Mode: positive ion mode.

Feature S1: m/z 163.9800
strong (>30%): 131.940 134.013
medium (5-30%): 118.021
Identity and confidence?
Reads as inorganic or metal-containing ion. A better scan would help confirm this. tR 48 s.

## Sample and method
Organism: Homo sapiens
MS platform: LTQ Orbitrap Velos (Thermo Scientific)
Study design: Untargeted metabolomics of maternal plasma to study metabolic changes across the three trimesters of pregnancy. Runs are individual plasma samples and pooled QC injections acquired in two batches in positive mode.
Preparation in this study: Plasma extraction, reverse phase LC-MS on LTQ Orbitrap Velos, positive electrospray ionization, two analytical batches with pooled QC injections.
Sample metadata: material: maternal plasma
Title: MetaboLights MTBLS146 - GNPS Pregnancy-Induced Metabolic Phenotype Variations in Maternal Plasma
Keywords: Homo sapiens
